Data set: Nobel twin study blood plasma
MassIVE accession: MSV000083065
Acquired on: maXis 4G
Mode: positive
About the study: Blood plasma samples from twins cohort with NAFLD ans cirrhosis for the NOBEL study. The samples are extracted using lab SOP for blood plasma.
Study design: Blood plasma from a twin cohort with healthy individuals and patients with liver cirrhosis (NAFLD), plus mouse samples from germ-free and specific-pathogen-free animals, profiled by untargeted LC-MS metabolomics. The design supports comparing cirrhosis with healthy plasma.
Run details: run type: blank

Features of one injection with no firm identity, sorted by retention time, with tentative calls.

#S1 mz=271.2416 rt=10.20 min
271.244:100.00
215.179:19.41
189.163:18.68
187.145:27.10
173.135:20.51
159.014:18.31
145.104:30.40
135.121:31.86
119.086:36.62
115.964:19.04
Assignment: Mass differences fit C4H8 to 215.179.

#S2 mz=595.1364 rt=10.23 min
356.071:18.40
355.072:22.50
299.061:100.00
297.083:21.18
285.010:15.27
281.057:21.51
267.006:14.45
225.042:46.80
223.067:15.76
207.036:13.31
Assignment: Likely siloxane background ion. A better scan would help confirm this.

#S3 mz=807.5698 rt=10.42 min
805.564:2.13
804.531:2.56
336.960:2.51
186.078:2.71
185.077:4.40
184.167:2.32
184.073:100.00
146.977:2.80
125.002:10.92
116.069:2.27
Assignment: Tentatively the lipid PC 38:6 (C46H80NO8P, [M+H]+). The selected precursor is its M+1 isotope peak.

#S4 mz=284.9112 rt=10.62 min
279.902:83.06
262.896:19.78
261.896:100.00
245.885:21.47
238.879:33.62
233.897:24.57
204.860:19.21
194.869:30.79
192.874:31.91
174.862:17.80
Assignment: Likely inorganic or metal-containing ion.

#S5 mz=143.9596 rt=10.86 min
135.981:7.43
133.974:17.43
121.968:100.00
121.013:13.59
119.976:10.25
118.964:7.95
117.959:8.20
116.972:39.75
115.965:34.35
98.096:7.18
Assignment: Likely inorganic or metal-containing ion.

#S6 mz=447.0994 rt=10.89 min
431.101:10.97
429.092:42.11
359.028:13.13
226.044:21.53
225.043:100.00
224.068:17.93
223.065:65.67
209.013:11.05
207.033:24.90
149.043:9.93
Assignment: Likely siloxane background ion.

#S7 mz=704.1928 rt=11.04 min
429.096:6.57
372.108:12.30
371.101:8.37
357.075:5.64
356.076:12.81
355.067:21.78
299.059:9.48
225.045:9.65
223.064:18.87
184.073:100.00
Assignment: Likely siloxane background ion. A better scan would help confirm this.

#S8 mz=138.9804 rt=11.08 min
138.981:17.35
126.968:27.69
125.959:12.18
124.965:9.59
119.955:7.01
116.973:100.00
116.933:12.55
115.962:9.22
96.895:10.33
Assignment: Likely inorganic or metal-containing ion.
